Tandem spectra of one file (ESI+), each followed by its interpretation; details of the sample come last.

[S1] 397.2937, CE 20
40.9613/22
43.0537/13 "C3H7+"
43.0722/9
45.0342/100 "C2H5O+"
57.0699/54 "C4H9+"
61.0382/22
71.0888/16
83.0854/19 "C6H11+"
133.0808/20
156.8886/15
204.0833/16
211.0968/12
218.8487/16
230.9624/14
258.9774/13
271.1522/14 "C14H23O5+"
338.1818/12
350.1512/13
-> Tentative composition C23H41O5+. This ion alone may not settle the call. It comes off at 1301 s.

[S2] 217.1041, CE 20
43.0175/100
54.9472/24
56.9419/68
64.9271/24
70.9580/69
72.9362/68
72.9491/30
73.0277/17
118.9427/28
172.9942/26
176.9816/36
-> Likely inorganic or metal-containing ion. A better scan would help confirm this. It comes off at 1301 s.

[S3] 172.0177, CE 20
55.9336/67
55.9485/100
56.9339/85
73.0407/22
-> Likely inorganic or metal-containing ion. It comes off at 1301 s.

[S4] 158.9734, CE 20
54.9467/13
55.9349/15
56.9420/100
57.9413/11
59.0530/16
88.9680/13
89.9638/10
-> Likely inorganic or metal-containing ion. It comes off at 1300 s.

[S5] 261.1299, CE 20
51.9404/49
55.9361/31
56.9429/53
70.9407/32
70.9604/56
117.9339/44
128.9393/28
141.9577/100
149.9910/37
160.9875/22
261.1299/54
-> Tentative composition C10H22NaO6+. This ion alone may not settle the call. Some main peaks are unassigned, so the spectrum may be mixed. It comes off at 1300 s.

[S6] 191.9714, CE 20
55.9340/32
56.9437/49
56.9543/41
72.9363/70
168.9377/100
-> Likely inorganic or metal-containing ion. It comes off at 1301 s.

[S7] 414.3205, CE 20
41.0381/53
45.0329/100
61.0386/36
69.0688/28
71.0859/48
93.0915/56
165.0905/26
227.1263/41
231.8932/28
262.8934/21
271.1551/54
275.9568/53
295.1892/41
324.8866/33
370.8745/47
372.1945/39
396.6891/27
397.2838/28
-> Tentative composition C23H44NO5+. A better scan would help confirm this. It comes off at 1301 s.

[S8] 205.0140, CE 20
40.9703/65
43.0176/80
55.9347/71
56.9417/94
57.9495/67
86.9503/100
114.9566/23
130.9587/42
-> Likely inorganic or metal-containing ion. It comes off at 1299 s.

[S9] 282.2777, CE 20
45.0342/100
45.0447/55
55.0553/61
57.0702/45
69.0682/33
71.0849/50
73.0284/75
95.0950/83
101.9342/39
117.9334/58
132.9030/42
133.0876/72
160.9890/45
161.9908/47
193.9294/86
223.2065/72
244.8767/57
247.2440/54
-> Tentative composition C18H36NO+. Some main peaks are unassigned, so the spectrum may be mixed. It comes off at 1301 s.

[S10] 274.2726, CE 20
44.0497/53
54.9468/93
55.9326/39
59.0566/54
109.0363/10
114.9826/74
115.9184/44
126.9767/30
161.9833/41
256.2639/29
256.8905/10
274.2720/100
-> Tentative composition C16H36NO2+. Some main peaks are unassigned, so the spectrum may be mixed. The spectrum may be mixed. It comes off at 1300 s.

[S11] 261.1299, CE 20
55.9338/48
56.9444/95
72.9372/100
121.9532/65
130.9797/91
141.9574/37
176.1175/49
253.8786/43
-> Composition C10H22NaO6+; not identified further. This ion alone may not settle the call. Some main peaks are unassigned, so the spectrum may be mixed. It comes off at 1300 s.

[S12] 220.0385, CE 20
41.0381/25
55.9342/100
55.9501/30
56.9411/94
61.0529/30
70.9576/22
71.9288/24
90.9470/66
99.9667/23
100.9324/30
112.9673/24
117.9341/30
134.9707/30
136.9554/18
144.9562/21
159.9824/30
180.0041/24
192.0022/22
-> Likely inorganic or metal-containing ion. It comes off at 1300 s.

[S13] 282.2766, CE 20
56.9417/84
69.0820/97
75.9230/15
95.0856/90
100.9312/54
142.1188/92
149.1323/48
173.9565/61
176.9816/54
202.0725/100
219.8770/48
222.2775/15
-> Tentative composition C18H36NO+. A better scan would help confirm this. Some main peaks are unassigned, so the spectrum may be mixed. It comes off at 1301 s.

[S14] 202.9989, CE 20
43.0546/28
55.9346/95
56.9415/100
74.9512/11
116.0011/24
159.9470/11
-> Likely inorganic or metal-containing ion. It comes off at 1301 s.

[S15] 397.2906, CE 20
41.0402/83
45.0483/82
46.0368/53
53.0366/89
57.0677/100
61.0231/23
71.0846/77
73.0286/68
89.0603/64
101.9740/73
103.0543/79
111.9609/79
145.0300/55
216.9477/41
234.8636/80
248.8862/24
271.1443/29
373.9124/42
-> Fragments with one fitting formula: 103.0543 C8H7+, 73.0286 C3H5O2+, 71.0846 C5H11+. No formula scored well. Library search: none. It comes off at 1300 s.

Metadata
Sample origin: Homo sapiens
MS platform: Bruker TIMS tof MS
Material: urine
Extract: FASP residue (concentrate)
Sample: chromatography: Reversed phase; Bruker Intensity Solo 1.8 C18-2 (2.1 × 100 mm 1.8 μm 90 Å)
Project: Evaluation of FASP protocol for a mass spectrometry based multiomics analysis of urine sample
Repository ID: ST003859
